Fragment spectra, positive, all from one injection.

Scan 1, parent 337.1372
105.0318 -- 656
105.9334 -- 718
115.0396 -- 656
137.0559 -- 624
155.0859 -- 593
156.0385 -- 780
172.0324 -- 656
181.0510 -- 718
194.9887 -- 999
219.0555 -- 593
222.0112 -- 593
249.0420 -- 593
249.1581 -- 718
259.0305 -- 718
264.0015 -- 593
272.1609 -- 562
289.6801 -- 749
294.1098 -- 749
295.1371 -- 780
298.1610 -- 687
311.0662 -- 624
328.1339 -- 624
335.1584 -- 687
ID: Ion formula probably C19H22NaO4+. Another ion of the same compound would help confirm this. It comes off at 0.8 min.

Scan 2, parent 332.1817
105.0342 -- 260 C7H5O+
115.0545 -- 32
115.0822 -- 29
129.0637 -- 28
132.0809 -- 36
135.0752 -- 28
137.0615 -- 34
140.0396 -- 29
149.0145 -- 38
149.0589 -- 999 C9H9O2+
150.0639 -- 160
157.0820 -- 28
217.0413 -- 28
233.0776 -- 51 C13H13O4+
261.7577 -- 35
287.0464 -- 31
305.1283 -- 38
311.1923 -- 34
311.6870 -- 31
323.0284 -- 28
ID: Ion formula probably C19H26NO4+. This scan alone may not settle the call. Confidence 0.63. It comes off at 0.9 min.

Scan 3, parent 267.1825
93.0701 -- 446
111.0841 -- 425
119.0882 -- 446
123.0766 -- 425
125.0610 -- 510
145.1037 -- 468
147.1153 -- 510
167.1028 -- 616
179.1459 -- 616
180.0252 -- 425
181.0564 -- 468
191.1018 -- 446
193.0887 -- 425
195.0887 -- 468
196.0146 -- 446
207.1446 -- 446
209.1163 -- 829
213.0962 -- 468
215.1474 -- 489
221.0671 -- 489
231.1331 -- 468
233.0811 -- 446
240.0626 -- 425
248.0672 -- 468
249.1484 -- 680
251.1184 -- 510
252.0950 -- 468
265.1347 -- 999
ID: Ion formula probably C16H24N2Na+. It comes off at 2.4 min.

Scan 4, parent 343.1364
93.0758 -- 77
105.0338 -- 501 C7H5O+
106.0316 -- 77
107.0858 -- 74 C8H11+
108.0207 -- 86
121.0927 -- 77
125.0258 -- 89
137.0605 -- 123 C8H9O2+
140.0657 -- 77
145.0485 -- 74
153.0476 -- 101
154.0613 -- 80 C6H8N3O2+
157.0919 -- 74
163.0751 -- 999 C10H11O2+
164.0786 -- 227
170.0794 -- 74 C8H12NO3+
181.0501 -- 532
182.0541 -- 123
199.0628 -- 191
199.1475 -- 83 C15H19+
209.1497 -- 80
225.1685 -- 80
243.1499 -- 83 C15H19N2O+
263.1685 -- 83
297.1112 -- 74
325.0880 -- 175
326.0891 -- 117
341.1952 -- 95
ID: Ion formula probably C17H19N4O4+. This scan alone may not settle the call. Confidence 0.64. It comes off at 2.9 min.

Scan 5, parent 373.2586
95.0846 -- 32
105.0692 -- 90 C8H9+
107.0855 -- 56 C8H11+
109.1014 -- 119 C8H13+
119.0845 -- 70 C9H11+
121.1001 -- 34
122.0771 -- 60
123.0810 -- 58 C8H11O+
133.1033 -- 45
135.1172 -- 154 C10H15+
149.1310 -- 61 C11H17+
151.1121 -- 118 C10H15O+
151.1481 -- 56 C11H19+
165.1653 -- 81
175.1466 -- 65 C13H19+
185.1080 -- 42
193.1573 -- 425 C13H21O+
194.1593 -- 92
209.1535 -- 166 C13H21O2+
210.1565 -- 69
211.1687 -- 999 C13H23O2+
212.1732 -- 123
218.0942 -- 32
260.1498 -- 57
277.0656 -- 34
290.0998 -- 32
331.1662 -- 32
343.9552 -- 32
ID: Ion formula probably C20H37O6+. This spectrum alone may not be enough to confirm it. Confidence 0.53. It comes off at 2.9 min.

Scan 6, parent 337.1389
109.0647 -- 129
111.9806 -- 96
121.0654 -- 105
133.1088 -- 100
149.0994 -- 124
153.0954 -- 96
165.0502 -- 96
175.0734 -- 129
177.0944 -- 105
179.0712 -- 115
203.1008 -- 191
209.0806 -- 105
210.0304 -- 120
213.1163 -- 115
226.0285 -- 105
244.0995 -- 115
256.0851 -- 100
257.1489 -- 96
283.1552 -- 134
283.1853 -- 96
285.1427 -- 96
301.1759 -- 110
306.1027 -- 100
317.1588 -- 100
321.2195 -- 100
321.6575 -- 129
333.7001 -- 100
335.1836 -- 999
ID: Ion formula probably C19H22NaO4+. Another ion of the same compound would help confirm this. It comes off at 3.1 min.

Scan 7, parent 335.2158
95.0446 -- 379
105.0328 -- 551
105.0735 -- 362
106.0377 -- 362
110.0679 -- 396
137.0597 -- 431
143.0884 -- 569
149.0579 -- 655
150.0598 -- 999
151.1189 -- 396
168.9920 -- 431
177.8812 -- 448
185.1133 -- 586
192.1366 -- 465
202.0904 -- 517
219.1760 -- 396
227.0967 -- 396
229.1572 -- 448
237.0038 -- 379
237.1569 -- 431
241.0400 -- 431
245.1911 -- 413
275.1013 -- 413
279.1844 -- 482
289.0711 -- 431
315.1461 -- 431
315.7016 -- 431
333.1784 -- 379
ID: Ion formula probably C18H32NaO4+. Another ion of the same compound would help confirm this. It comes off at 3.2 min.

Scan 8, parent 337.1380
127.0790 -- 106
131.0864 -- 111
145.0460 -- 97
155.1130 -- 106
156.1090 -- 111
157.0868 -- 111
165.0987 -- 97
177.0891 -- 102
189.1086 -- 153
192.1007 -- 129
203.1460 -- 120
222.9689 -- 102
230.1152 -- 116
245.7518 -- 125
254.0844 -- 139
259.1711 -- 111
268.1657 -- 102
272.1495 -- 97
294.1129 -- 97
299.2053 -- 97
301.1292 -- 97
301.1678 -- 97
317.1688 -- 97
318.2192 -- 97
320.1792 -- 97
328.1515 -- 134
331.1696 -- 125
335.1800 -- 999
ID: Ion formula probably C19H22NaO4+. Another ion of the same compound would help confirm this. It comes off at 3.4 min.

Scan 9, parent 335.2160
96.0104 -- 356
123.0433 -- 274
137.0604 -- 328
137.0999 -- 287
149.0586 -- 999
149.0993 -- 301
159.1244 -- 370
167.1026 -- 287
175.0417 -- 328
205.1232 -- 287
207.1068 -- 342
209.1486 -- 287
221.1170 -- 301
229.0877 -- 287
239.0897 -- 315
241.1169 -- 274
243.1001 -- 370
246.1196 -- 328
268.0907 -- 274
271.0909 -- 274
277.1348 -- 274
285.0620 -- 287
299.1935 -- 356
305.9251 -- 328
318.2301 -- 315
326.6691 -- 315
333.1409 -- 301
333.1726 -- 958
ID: Ion formula probably C18H32NaO4+. Another ion of the same compound would help confirm this. It comes off at 3.7 min.

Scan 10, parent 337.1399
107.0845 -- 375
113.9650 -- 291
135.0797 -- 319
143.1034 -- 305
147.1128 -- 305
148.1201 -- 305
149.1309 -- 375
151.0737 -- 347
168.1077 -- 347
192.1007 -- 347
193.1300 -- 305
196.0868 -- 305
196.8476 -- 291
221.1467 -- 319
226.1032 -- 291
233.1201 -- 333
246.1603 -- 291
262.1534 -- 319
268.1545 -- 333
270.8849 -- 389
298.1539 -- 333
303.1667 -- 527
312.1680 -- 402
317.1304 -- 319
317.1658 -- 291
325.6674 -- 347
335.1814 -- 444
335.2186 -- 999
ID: Ion formula probably C19H22NaO4+. Another ion of the same compound would help confirm this. It comes off at 4.2 min.

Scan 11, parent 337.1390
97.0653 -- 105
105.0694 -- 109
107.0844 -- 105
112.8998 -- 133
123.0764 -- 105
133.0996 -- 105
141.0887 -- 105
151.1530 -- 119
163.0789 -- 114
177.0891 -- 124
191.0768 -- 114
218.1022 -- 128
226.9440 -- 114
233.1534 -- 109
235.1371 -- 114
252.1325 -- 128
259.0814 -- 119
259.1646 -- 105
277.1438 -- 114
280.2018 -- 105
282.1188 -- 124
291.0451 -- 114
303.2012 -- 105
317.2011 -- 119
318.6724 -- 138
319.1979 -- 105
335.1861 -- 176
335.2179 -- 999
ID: Ion formula probably C19H22NaO4+. Another ion of the same compound would help confirm this. It comes off at 4.3 min.

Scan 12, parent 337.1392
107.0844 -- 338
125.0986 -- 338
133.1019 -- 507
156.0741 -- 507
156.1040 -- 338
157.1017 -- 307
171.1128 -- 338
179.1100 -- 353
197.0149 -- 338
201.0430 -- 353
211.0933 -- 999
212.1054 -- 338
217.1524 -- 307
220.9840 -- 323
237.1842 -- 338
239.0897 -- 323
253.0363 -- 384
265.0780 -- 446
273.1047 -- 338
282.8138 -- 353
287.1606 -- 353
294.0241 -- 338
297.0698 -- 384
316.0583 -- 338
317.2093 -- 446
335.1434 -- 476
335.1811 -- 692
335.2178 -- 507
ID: Ion formula probably C19H22NaO4+. Another ion of the same compound would help confirm this. It comes off at 4.3 min.

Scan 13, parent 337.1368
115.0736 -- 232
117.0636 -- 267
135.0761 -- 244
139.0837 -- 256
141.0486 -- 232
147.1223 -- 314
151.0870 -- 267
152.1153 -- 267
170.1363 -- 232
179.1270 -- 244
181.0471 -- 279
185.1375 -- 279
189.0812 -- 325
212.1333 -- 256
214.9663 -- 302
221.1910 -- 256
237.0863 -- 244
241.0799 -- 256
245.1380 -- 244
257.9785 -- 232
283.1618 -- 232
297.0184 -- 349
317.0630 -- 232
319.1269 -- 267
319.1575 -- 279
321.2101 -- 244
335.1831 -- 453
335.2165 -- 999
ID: Ion formula probably C16H21N2O6+. This spectrum alone may not be enough to confirm it. It comes off at 4.4 min.

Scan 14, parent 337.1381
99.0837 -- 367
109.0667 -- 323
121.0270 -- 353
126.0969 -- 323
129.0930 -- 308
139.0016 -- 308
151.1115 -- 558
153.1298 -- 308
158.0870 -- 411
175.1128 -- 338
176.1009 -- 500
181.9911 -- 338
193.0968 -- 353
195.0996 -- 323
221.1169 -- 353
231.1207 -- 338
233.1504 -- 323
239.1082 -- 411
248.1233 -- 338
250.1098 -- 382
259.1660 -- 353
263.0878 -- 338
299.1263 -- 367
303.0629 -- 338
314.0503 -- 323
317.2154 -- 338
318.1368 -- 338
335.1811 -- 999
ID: Ion formula probably C19H22NaO4+. Another ion of the same compound would help confirm this. It comes off at 4.4 min.

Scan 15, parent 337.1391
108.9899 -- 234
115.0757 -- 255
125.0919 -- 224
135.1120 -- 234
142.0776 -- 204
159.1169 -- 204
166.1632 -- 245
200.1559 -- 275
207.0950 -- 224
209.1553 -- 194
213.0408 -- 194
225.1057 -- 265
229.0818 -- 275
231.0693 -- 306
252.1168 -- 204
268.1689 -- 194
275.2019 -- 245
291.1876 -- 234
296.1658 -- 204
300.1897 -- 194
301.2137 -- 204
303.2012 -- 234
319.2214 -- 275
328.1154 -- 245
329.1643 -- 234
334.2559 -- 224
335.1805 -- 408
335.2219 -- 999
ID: Ion formula probably C19H22NaO4+. Another ion of the same compound would help confirm this. It comes off at 4.5 min.

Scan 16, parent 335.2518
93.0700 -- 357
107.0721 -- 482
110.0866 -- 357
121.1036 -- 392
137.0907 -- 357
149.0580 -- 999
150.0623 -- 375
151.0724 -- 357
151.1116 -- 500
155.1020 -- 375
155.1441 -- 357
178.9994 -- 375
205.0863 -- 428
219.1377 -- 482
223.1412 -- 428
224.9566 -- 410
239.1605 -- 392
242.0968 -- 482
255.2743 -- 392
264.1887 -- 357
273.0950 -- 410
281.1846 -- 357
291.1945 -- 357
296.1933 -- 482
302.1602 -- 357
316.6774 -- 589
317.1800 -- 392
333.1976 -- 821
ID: Ion formula probably C19H36NaO3+. Another ion of the same compound would help confirm this. It comes off at 4.8 min.

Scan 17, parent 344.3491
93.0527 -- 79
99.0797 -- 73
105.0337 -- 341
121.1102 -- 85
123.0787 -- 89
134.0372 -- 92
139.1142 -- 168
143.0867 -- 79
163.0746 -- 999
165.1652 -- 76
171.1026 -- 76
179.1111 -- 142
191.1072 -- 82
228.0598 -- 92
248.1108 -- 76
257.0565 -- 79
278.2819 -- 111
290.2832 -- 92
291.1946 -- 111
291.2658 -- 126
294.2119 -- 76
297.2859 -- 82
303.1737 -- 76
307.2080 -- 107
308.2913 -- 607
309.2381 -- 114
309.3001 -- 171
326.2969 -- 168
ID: Ion formula probably C21H46NO2+. This scan alone may not settle the call. It comes off at 5.2 min.

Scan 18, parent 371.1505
91.0612 -- 44
105.0335 -- 999 C7H5O+
106.0378 -- 120
117.0697 -- 44 C9H9+
135.1139 -- 50
151.0094 -- 50
151.1531 -- 44
152.9872 -- 42
163.0748 -- 786 C10H11O2+
164.0787 -- 119
169.9912 -- 42
176.0218 -- 44
178.9994 -- 53
181.0001 -- 42
196.9481 -- 53
236.9995 -- 64
253.0030 -- 60
257.0087 -- 62
262.9908 -- 55
281.1580 -- 51
293.0303 -- 50
295.0331 -- 85
295.9812 -- 44
309.0999 -- 112
310.0951 -- 69
328.1300 -- 48
329.1465 -- 48
369.1505 -- 67
ID: Ion formula probably C21H23O6+. This scan alone may not settle the call. Confidence 0.83. It comes off at 6.1 min.

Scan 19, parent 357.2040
80.0469 -- 80
91.0554 -- 108 C7H7+
93.0585 -- 60
105.0124 -- 74
105.0331 -- 330 C7H5O+
106.0407 -- 100
119.0469 -- 174 C8H7O+
141.1266 -- 63 C9H17O+
149.0582 -- 68 C9H9O2+
163.0758 -- 999 C10H11O2+
169.1239 -- 57
177.0909 -- 85 C11H13O2+
192.1421 -- 54
221.1438 -- 60
229.0578 -- 77
241.0801 -- 65
243.0600 -- 57
264.1532 -- 54
278.1256 -- 57
286.9924 -- 68
291.1878 -- 65
295.2283 -- 83
309.1577 -- 60
309.2556 -- 57
323.2750 -- 74
338.2899 -- 68
355.2215 -- 71
357.1994 -- 57
ID: Composition C22H29O4+; not identified further. This scan alone may not settle the call. Confidence 0.91. It comes off at 6.4 min.

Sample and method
Source: Homo sapiens
MS platform: maXis
Run details: material: skin swab
Data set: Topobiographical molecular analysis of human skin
